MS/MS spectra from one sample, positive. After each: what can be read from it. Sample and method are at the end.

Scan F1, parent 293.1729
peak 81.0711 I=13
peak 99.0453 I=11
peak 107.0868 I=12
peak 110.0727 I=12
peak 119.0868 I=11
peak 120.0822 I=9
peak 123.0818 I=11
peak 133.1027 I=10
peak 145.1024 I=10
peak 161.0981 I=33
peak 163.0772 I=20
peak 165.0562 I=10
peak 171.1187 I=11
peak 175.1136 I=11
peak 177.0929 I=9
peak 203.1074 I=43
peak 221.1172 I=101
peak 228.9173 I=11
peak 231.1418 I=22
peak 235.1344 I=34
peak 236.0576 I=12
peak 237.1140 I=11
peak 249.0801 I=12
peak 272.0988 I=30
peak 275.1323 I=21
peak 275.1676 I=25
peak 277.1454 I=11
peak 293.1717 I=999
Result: Best ion formula, uncertain: C15H26NaO4+. A better scan would help confirm this. tR 170 s.

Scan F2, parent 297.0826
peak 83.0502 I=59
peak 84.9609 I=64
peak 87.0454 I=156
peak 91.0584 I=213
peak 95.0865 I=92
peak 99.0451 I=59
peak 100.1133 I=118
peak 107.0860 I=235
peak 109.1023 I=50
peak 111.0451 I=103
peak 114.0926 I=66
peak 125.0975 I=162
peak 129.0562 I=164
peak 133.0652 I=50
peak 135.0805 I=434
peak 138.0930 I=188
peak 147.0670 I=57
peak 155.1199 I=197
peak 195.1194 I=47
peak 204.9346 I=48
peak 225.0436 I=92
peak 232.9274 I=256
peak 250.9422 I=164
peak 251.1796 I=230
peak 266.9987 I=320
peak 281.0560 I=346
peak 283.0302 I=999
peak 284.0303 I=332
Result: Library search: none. Formula: undetermined. tR 169 s.

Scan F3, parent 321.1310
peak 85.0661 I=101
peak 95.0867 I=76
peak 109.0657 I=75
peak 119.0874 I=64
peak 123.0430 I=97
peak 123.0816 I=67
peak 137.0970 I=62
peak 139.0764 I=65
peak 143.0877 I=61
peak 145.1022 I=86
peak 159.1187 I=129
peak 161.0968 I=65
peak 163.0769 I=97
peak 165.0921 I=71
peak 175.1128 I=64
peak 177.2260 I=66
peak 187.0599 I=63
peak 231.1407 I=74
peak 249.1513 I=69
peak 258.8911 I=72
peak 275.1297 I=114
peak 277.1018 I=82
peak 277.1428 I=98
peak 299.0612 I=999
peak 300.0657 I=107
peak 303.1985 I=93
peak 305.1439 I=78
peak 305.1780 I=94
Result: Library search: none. Formula: undetermined. By mass alone: 137.0970 C9H13O+, 109.0657 C7H9O+. tR 168 s.

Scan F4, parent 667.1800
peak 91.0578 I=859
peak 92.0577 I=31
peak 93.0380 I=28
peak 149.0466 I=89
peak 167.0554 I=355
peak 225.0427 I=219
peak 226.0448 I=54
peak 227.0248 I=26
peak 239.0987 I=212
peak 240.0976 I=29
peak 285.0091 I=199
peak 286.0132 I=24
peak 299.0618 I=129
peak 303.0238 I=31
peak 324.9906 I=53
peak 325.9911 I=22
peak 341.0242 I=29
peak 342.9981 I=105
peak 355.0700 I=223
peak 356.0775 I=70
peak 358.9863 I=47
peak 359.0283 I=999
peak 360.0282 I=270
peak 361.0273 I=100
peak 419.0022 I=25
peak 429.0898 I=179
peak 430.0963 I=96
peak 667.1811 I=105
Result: Likely siloxane background ion. tR 168 s.

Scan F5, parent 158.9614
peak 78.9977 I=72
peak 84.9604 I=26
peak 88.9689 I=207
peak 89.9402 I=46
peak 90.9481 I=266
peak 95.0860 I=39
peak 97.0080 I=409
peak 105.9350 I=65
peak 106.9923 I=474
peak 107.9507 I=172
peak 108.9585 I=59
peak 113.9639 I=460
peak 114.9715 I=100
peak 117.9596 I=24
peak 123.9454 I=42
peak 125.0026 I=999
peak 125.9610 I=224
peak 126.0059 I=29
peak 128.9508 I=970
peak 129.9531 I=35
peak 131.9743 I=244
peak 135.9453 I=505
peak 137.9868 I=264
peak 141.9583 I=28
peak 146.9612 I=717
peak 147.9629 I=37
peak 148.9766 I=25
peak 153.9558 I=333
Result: Likely inorganic or metal-containing ion. tR 170 s.

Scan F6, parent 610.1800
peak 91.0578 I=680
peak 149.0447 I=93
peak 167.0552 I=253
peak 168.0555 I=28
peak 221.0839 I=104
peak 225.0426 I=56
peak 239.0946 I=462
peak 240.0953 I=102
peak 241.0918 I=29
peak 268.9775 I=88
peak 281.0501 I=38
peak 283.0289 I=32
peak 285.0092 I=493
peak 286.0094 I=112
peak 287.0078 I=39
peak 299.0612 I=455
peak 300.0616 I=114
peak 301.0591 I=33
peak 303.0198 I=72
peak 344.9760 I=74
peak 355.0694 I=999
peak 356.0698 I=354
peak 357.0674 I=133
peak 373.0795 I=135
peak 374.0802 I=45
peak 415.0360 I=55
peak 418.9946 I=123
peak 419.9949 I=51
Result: Likely siloxane background ion. tR 169 s.

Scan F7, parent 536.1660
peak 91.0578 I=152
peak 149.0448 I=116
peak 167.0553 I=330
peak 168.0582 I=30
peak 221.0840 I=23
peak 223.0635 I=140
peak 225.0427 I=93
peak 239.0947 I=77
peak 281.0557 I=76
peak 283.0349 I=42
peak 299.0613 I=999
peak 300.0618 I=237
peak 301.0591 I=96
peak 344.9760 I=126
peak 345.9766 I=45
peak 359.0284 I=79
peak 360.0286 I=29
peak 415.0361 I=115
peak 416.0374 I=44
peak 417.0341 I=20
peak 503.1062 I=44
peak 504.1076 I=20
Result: Likely siloxane background ion. tR 169 s.

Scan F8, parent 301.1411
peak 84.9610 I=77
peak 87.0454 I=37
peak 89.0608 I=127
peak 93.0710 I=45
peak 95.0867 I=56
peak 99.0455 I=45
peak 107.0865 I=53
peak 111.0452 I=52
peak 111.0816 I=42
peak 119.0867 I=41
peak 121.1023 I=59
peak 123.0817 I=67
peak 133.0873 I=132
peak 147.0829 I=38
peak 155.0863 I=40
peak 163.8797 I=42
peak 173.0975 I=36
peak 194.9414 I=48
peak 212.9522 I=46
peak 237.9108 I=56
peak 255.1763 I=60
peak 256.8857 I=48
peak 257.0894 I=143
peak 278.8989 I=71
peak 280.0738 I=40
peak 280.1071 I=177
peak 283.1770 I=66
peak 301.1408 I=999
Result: Best ion formula, uncertain: C16H22NaO4+. tR 170 s.

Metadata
Source given for the study: Homo sapiens
Acquired on: Q Exactive
Study design: Soil collected beneath the left hip of two human corpses in a forensic decomposition study was sampled at multiple time points after placement. The design follows soil metabolite changes over days of decomposition, including before and after rupture.
Preparation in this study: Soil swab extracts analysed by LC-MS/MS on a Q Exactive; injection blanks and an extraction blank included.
Material: soil beneath corpse left hip
Setting: pine forest
Health: pre rupture
Treatment: corpse decomposition
Time: 0 days since placement
Study: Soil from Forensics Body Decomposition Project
Tags: Corpse, Swab, Decomposition
Repository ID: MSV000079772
